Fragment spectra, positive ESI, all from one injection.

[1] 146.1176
84.044,100 C4H6NO+ loss of C3H10O; 86.096,64 C5H12N+ loss of C2H4O2; 146.118,55 C7H16NO2+ precursor; 87.044,36 C4H7O2+ loss of C3H9N; 102.055,35 C4H8NO2+ loss of C3H8; 130.050,34; 128.107,33 C7H14NO+ loss of H2O; 60.081,21 C3H10N+ loss of C4H6O2; 104.107,18 C5H14NO+ loss of C2H2O; 72.045,16 C3H6NO+ loss of C4H10O
Annotation: Composition C7H16NO2+; not identified further. This scan alone may not settle the call. It comes off at 33 s.

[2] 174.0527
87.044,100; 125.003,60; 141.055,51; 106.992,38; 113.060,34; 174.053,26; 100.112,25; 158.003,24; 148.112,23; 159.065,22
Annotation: Low-mass fragments fit 141.055 C7H9O3+, 113.060 C6H9O2+. No confident formula. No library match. It comes off at 45 s.

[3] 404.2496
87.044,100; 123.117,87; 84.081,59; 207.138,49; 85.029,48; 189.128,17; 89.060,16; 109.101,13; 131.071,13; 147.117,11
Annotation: Low-mass fragments fit 147.117 C11H15+, 131.071 C6H11O3+, 123.117 C9H15+, 109.101 C8H13+, 89.060 C4H9O2+, 87.044 C4H7O2+, 85.029 C4H5O2+, 84.081 C5H10N+. Possible markers: 89.060 (polyethylene glycol unit), 84.081 (lysine or pipecolate immonium). No confident formula. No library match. It comes off at 139 s.

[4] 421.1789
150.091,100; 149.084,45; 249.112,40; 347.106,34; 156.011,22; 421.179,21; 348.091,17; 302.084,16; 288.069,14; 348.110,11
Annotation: Tentative formulas, best first: C21H29N2O5S+ (85% of fragment height). The first would be C21H28N2O5S as [M+H]+. Assuming C21H29N2O5S+: fragment formulas: 348.091 C17H18NO5S+, 347.106 C17H19N2O4S+, 302.084 C16H16NO3S+, 288.069 C15H14NO3S+, 249.112 C14H17O4+, 156.011 C6H6NO2S+, 150.091 C9H12NO+. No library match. It comes off at 158 s.

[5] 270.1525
196.079,100 C10H14NOS+ loss of C4H10O; 154.123,54 C9H16NO+ loss of C5H8OS; 270.154,13 C14H24NO2S+ precursor; 197.083,11; 123.081,9 C8H11O+ loss of C6H13NOS; 99.044,8 C5H7O2+ loss of C9H17NS; 252.142,8 C14H22NOS+ loss of H2O; 72.081,8 C4H10N+ loss of C10H14O2S; 109.065,6 C7H9O+ loss of C7H15NOS; 95.085,6 C7H11+ loss of C7H13NO2S
Annotation: Ion formula probably C14H24NO2S+. It comes off at 165 s.

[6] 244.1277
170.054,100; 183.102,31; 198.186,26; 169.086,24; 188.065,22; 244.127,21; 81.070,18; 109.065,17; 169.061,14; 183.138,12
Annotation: Precursor loses C4H8 to 188.065. Low-mass fragments fit 169.061 C7H9N2O3+, 109.065 C7H9O+, 81.070 C6H9+. No confident formula. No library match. It comes off at 182 s.

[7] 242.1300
168.058,100 C9H11ClN+ loss of C4H10O; 170.055,17; 186.068,16 C9H13ClNO+ (*NC(C)C(O)c1cccc(Cl)c1); 242.130,14 C13H21ClNO+ precursor; 97.065,14 C6H9O+ loss of C7H12ClN; 186.050,12; 71.049,12 C4H7O+ loss of C9H14ClN; 225.112,10; 99.080,10 C6H11O+ loss of C7H10ClN; 189.091,10
Annotation: Likely threo-Dihydrobupropion, CC(NC(C)(C)C)C(O)c1cccc(Cl)c1 (C13H20ClNO, [M+H]+). This scan alone may not settle the call. It comes off at 184 s.
Ranked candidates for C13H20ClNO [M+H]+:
- threo-Dihydrobupropion, CC(NC(C)(C)C)C(O)c1cccc(Cl)c1 (0.83)
- none of these (0.17)

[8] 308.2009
141.070,100 C11H9+ loss of C10H17NO; 101.060,17; 142.073,11; 308.200,8 C21H26NO+ precursor; 119.086,8 C9H11+ loss of C12H15NO; 292.227,6; 99.044,5; 91.054,5 C7H7+; 290.211,5; 273.185,4
Annotation: Ion formula probably C21H26NO+. It comes off at 205 s.
